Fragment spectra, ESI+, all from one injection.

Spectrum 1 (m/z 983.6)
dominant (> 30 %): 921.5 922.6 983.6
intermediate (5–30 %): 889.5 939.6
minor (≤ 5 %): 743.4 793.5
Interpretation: Best ion formula, uncertain: C49H84NaO18+. Likely class: Organooxygen compounds. Confidence 0.77. RT = 873 s

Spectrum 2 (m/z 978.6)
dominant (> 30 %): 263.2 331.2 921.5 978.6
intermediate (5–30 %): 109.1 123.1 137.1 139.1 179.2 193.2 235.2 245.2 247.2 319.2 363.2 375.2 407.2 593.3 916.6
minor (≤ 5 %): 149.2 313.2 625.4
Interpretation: Best ion formula, uncertain: C49H88NO18+. Likely class: Organooxygen compounds. This ion alone may not settle the call. Confidence 0.76. RT = 873 s

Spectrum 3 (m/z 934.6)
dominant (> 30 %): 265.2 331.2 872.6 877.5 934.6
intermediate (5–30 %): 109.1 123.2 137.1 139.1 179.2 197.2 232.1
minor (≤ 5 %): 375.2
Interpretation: Best ion formula, uncertain: C47H84NO17+. This ion alone may not settle the call. Confidence 0.67. RT = 884 s

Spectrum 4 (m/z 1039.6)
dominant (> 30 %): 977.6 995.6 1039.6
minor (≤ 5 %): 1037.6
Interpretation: Best ion formula, uncertain: C52H88NaO19+. Likely class: Organooxygen compounds. Confidence 0.68. RT = 900 s.
Ranked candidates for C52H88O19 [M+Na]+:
- Octacyclomycin, COC1CCC(OC2CC(C3OC(O)(CO)C(C)CC3C)OC2C2(C)CCC(C3(C)CCC4(CC(O)C(C)C(C(C)C5OC(O)(CC(=O)O)C(C)C(OC6CCC(OC)C(C)O6)C5OC)O4)O3)O2)OC1C (9%)
- COC1CCC(OC2C(C)C3(OC(CC4OC(O)(C(O)C(=O)O)C(C)C(OC)C4(C)OC)CC(OC)C3C)OC2(C)C2CCC(C3CCC(C4OC(C)(O)C(C)C(OC5CCCCO5)C4C)O3)O2)OC1C (in silico) (3%)
- not listed (88%)

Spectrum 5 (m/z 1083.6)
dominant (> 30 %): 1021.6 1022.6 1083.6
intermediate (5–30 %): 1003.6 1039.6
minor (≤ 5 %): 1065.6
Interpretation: Best ion formula, uncertain: C54H92NaO20+. Confidence 0.50. RT = 906 s.
Ranked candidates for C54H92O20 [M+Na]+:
- CCC1C(O)C(O)(C(O)C(=O)O)OC(CC2CC(OC)C(C)C3(O2)OC(C)(C2CCC(C4CCC(C5OC(C)(O)C(C)C(OC6CCC(OC)C(C)O6)C5C)O4)O2)C(OC2CCC(OC)C(C)O2)C3C)C1(C)OC (7%)
- COC1CCC(OC2C(C)C(C3CCC(C4CCC(C5(C)OC6(OC(CC7OC(O)(C(O)C(=O)O)C(C)C(OC)C7(C)OC)CC(OC)C6C)C(C)C5OC5CCC(OC)C(C)O5)O4)O3)OC(C)(O)C2C)OC1C (4%)
- not listed (89%)

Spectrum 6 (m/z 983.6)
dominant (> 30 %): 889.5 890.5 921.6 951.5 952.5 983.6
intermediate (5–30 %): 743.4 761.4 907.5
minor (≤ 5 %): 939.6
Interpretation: Tentatively COC1CCC(OC2C(C)C(C3CCC(C4CCC(C5(C)OC6(OC(CC7OC(O)(C(O)C(=O)O)C(C)C(OC)C7(C)OC)CC(OC)C6C)C(C)C5OC)O4)O3)OC(C)(OC)C2C)OC1C or a related isomer (C49H84O18, [M+Na]+). Confidence 0.52. RT = 913 s.
Ranked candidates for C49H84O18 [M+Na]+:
- COC1CCC(OC2C(C)C(C3CCC(C4CCC(C5(C)OC6(OC(CC7OC(O)(C(O)C(=O)O)C(C)C(OC)C7(C)OC)CC(OC)C6C)C(C)C5OC)O4)O3)OC(C)(OC)C2C)OC1C (13%)
- not listed (87%)

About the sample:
Source: Streptomyces sp.
Time: 12 days
Strain: SCSIO 001680 (strain 63)
Material: culture supernatant and cell pellet extract
Method: positive mode LC-MS/MS
Medium: SM10
Data set: Streptomyces sp. SCSIO 001680 associated with nudibranch
Tags: streptomyces metablom
